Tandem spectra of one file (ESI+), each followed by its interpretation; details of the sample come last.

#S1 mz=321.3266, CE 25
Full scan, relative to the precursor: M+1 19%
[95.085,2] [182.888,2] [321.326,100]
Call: Best ion formula, uncertain: C21H41N2+. A better scan would help confirm this. Eluted at 150 s.

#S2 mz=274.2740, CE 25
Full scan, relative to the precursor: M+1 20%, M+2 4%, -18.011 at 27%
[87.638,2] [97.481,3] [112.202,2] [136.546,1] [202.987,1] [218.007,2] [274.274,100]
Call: Best ion formula, uncertain: C16H36NO2+. A better scan would help confirm this. Eluted at 151 s.

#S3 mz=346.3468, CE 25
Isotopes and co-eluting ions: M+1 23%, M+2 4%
[93.086,1] [94.066,4](C6H8N+) [232.901,1] [346.347,100](C24H44N+ precursor)
Call: Best ion formula, uncertain: C24H44N+. Estimated probability 0.88. Eluted at 152 s.
Candidates, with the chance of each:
  4-methyl-1-octadecylpyridin-1-ium, CCCCCCCCCCCCCCCCCC[n+]1ccc(C)cc1 as [M]+: 0.14
  N-octadecylaniline, CCCCCCCCCCCCCCCCCCNc1ccccc1 as [M+H]+: 0.07
  3-methyl-1-octadecylpyridin-1-ium, CCCCCCCCCCCCCCCCCC[n+]1cccc(C)c1 as [M]+: 0.05
  other: 0.74

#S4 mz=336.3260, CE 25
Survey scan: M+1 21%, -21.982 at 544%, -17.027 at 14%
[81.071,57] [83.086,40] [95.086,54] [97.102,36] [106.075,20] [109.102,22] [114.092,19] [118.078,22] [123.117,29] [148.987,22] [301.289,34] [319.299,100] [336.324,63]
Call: By mass alone: 114.092 C6H12NO+, 109.102 C8H13+, 97.102 C7H13+, 95.086 C7H11+, 83.086 C6H11+, 81.071 C6H9+. Eluted at 153 s.

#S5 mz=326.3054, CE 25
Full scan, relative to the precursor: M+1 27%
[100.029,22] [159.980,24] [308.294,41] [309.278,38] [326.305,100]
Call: Ion formula C20H40NO2+; adduct and structure open. Eluted at 153 s.

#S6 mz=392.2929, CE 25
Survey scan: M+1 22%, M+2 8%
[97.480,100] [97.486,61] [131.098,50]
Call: Ion formula C22H43KNO2+; adduct and structure open. Another ion of the same compound would help confirm this. Some main peaks are unassigned, so the spectrum may be mixed. Eluted at 153 s.

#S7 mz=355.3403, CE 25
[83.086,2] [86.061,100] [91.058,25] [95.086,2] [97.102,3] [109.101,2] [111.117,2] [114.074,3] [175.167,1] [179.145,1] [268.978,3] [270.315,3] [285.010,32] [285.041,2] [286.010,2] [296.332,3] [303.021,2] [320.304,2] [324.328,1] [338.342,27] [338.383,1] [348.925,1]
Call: Ion formula C22H44NO2+; adduct and structure open. The selected precursor is its M+1 isotope peak. Estimated probability 0.98. The spectrum may be mixed. Eluted at 153 s.

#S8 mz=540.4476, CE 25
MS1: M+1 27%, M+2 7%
[85.102,16](C6H13+) [89.060,100] [133.086,75] [177.112,20] [260.258,8] [327.201,14] [345.807,9] [420.668,9] [523.420,11] [531.255,8]
Call: [M+NH4]+ of C28H58O8; a weak lead is CCCCCCCCCCCCCCOCCOCCOCCOCCOCCOCCOCCO or something close to it. Class: Organooxygen compounds. Estimated probability 0.58. Eluted at 154 s.
Candidates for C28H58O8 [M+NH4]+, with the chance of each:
  CCCCCCCCCCCCCCOCCOCCOCCOCCOCCOCCOCCO: 0.58
  other: 0.42

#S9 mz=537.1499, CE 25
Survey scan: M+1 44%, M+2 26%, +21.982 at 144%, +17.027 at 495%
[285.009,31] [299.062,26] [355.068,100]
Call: Reads as siloxane background ion. A better scan would help confirm this. Estimated probability 0.93. Eluted at 155 s.

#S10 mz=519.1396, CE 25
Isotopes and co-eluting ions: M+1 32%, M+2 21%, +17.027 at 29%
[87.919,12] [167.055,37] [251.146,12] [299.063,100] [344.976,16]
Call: Reads as siloxane background ion. A better scan would help confirm this. Estimated probability 0.93. Eluted at 155 s.

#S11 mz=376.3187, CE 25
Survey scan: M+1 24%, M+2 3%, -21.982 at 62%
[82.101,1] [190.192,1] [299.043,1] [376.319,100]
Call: Ion formula C22H43NNaO2+; adduct and structure open. Another ion of the same compound would help confirm this. Eluted at 155 s.

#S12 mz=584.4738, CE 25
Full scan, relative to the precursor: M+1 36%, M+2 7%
[85.102,14](C6H13+) [89.060,100](C4H9O2+) [97.102,10](C7H13+) [133.086,78](C6H13O3+) [153.033,7] [177.113,24](C8H17O4+) [239.148,9] [318.226,8]
Call: [M+NH4]+ of C30H62O9; a weak lead is CCCCCCCCCCCCCCOCCOCCOCCOCCOCCOCCOCCOCCO or something close to it. Estimated probability 0.52. Eluted at 155 s.
Candidates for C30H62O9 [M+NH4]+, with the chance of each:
  CCCCCCCCCCCCCCOCCOCCOCCOCCOCCOCCOCCOCCO: 0.45
  other: 0.55

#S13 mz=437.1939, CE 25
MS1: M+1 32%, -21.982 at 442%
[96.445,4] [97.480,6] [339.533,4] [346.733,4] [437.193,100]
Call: Ion formula C24H30NaO6+; adduct and structure open. Another ion of the same compound would help confirm this. Eluted at 156 s.

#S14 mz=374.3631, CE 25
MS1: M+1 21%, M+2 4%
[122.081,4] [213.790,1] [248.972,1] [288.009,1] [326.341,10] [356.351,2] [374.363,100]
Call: Best ion formula, uncertain: C22H48NO3+. A better scan would help confirm this. Eluted at 157 s.

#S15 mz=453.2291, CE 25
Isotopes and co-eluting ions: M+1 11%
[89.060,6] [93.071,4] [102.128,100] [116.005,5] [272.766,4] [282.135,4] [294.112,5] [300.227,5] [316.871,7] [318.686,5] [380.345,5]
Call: By mass alone: 102.128 C6H16N+, 89.060 C4H9O2+. Eluted at 157 s.

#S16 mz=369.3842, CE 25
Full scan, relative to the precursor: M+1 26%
[90.866,3] [100.076,100](C5H10NO+) [160.178,3] [265.111,3] [281.820,3] [352.356,22] [369.385,80](C23H49N2O+ precursor)
Call: Best ion formula, uncertain: C23H49N2O+. Estimated probability 0.85. Eluted at 158 s.
Candidates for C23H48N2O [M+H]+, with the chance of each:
  N-[2-[heptadecyl(methyl)amino]ethyl]-N-methylacetamide, CCCCCCCCCCCCCCCCCN(C)CCN(C)C(C)=O: 0.11
  4-amino-N-octadecylpentanamide, CCCCCCCCCCCCCCCCCCNC(=O)CCC(C)N: 0.04
  other: 0.85

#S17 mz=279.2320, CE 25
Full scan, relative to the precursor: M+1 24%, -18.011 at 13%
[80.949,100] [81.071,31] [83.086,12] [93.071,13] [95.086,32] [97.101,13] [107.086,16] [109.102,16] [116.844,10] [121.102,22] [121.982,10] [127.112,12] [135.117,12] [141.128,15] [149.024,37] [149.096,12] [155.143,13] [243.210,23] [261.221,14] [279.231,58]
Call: By mass alone: 141.128 C9H17O+, 135.117 C10H15+, 127.112 C8H15O+, 121.102 C9H13+, 109.102 C8H13+, 107.086 C8H11+, 97.101 C7H13+, 95.086 C7H11+, 93.071 C7H9+, 83.086 C6H11+, 81.071 C6H9+. Eluted at 158 s.

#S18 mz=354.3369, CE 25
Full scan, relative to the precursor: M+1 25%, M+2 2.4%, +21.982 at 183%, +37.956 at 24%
[81.071,39](C6H9+) [83.086,87](C6H11+) [91.058,58] [95.086,29](C7H11+) [97.102,100](C7H13+) [109.102,48](C8H13+) [111.117,82](C8H15+) [115.842,19] [125.132,49](C9H17+) [155.144,22](C10H19O+) [165.127,24] [186.954,23] [193.158,24] [285.009,65] [301.288,45] [309.307,25] [319.300,78](C22H39O+ (H2O + NH3 lost)) [330.919,68] [354.337,72](C22H44NO2+ precursor)
Call: Best ion formula, uncertain: C22H44NO2+. A better scan would help confirm this. Estimated probability 0.69. Eluted at 159 s.

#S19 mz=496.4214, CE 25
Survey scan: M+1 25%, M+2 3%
[88.977,8] [89.060,100] [104.108,17] [133.086,75] [138.131,8] [177.112,22] [260.202,8](C17H26NO+) [283.174,24] [335.850,8]
Call: Likely formula C26H54O7 ([M+NH4]+, ion C26H58NO7+). Estimated probability 0.89. Eluted at 160 s.
Candidates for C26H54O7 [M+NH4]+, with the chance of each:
  3,6,9,12,15,18-Hexaoxadotriacontan-1-ol, CCCCCCCCCCCCCCOCCOCCOCCOCCOCCOCCO: 0.30
  CCCCCCCCCCCCC(C)OCCOCCOCCOCCOCCOCCO (in silico): 0.07
  other: 0.63

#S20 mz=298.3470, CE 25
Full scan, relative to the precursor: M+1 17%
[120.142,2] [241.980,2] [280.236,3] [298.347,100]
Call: Best ion formula, uncertain: C20H44N+. Eluted at 161 s.

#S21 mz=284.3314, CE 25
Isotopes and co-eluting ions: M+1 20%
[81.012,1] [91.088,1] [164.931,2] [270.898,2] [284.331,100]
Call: Best ion formula, uncertain: C19H42N+. Eluted at 161 s.

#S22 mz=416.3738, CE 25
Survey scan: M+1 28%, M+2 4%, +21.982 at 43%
[88.076,11](C4H10NO+) [114.091,1] [119.086,13](C9H11+) [120.089,9] [132.102,82](C6H14NO2+) [150.113,17](C6H16NO3+) [282.879,1] [311.294,44] [354.337,11] [416.374,100](C24H50NO4+ precursor)
Call: [M+H]+ of C24H49NO4; a weak lead is CCCCCCCCCCCCCCCCCC(=O)OCCN(CCO)CCO or something close to it. Class: Fatty Acyls. Estimated probability 0.62. Eluted at 162 s.
Candidates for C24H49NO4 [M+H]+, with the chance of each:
  CCCCCCCCCCCCCCCCCC(=O)OCCN(CCO)CCO: 0.62
  other: 0.38

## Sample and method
Acquired on: Thermo Q Exactive Orbitrap
Run details: run type: pooled QC; method: positive ion mode; material: Renal cancer cells (RCC4); sample source: Renal cancer cells (RCC4) Factor Value[Ion; chromatography: Reversed phase; ACQUITY UPLC CSH C18 (150 x 2.1mm,1.7um)
Project: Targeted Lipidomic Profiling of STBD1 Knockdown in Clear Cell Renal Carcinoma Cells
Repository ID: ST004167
